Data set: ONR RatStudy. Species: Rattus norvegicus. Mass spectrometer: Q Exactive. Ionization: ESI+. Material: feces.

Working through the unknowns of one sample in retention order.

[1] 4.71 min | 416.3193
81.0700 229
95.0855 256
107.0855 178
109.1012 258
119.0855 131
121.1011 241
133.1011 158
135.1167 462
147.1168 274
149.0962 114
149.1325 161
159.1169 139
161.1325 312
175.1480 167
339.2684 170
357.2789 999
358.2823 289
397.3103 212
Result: Small ions: 161.1325 C12H17+, 159.1169 C12H15+, 149.1325 C11H17+, 147.1168 C11H15+, 135.1167 C10H15+, 133.1011 C10H13+, 119.0855 C9H11+, 109.1012 C8H13+, 107.0855 C8H11+, 95.0855 C7H11+, 81.0700 C6H9+.

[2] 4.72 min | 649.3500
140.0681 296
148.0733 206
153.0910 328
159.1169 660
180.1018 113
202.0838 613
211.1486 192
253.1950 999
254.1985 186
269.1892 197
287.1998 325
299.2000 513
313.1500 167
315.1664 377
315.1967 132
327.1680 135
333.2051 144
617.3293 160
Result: Small ions: 159.1169 C12H15+.

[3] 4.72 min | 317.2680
55.0547 274 C4H7+
57.0704 301 C4H9+
69.0702 888 C5H9+
81.0700 473 C6H9+
83.0856 939 C6H11+
95.0855 486 C7H11+
97.1012 999 C7H13+
109.1011 310 C8H13+
111.1168 484 C8H15+
121.1011 223
133.1010 330 C10H13+ (loss of C8H24O4)
147.1167 252 C11H15+ (loss of C7H22O4)
159.1168 556 C12H15+ (loss of C6H22O4)
161.1324 231 C12H17+ (loss of C6H20O4)
175.1481 203
245.2262 487 C18H29+ (loss of H8O4)
253.1948 819
263.2365 476 C18H31O+ (loss of 3 H2O)
Result: Likely 9,10-Dihydroxystearic acid, CCCCCCCCC(O)C(O)CCCCCCCC(=O)O or a close isomer (C18H36O4, [M+H]+).

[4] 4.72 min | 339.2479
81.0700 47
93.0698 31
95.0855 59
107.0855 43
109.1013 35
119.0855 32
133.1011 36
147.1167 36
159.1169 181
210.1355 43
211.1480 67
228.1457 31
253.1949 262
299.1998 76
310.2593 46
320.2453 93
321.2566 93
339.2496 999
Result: Best ion formula, uncertain: C18H36NaO4+. This ion alone may not settle the call.

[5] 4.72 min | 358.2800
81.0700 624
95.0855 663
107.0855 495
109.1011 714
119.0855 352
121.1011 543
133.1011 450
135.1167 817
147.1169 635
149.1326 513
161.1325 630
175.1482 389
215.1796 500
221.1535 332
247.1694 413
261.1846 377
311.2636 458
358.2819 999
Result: Small ions: 149.1326 C11H17+, 147.1169 C11H15+, 135.1167 C10H15+, 133.1011 C10H13+, 119.0855 C9H11+, 109.1011 C8H13+, 107.0855 C8H11+, 95.0855 C7H11+, 81.0700 C6H9+.

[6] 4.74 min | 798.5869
145.1011 135 C11H13+
149.1325 62 C11H17+
201.1638 29
213.1637 26
215.1796 49 C16H23+
245.1534 33
255.1740 31
309.2568 636 C23H33+
310.2602 130
319.2415 49 C24H31+
337.2520 170 C24H33O+
338.2555 40
355.2632 525 C24H35O2+
356.2664 111
373.2737 786 C24H37O3+
374.2770 174
391.2842 999 C24H39O4+
392.2874 220
Result: Likely 12-Ketolithocholic acid, CC(CCC(=O)O)C1CCC2C3CCC4CC(O)CCC4(C)C3CC(=O)C12C or a close isomer (C24H38O4, [2M+NH4]+). This ion alone may not settle the call.

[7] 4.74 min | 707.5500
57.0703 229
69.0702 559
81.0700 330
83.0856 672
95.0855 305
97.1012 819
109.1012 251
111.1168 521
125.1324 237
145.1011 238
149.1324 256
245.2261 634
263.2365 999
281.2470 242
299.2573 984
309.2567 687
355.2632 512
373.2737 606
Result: Small ions: 149.1324 C11H17+, 145.1011 C11H13+, 125.1324 C9H17+, 111.1168 C8H15+, 109.1012 C8H13+, 97.1012 C7H13+, 95.0855 C7H11+, 83.0856 C6H11+, 81.0700 C6H9+, 69.0702 C5H9+, 57.0703 C4H9+.

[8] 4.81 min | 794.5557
145.1010 36
147.1167 96 C11H15+
165.1272 30
307.2415 39
325.2521 473 C23H33O+
326.2553 97
335.2363 57 C24H31O+
353.2474 136 C24H33O2+
354.2512 30
371.2580 999 C24H35O3+
372.2614 215
389.2685 657 C24H37O4+
390.2718 144
406.2951 135 C24H40NO4+
407.2980 31
Result: Tentatively 3,12-Diketocholanic acid, CC(CCC(=O)O)C1CCC2C3CCC4CC(=O)CCC4(C)C3CC(=O)C12C (C24H36O4, [2M+NH4]+). Class: Steroids and steroid derivatives. This ion alone may not settle the call.
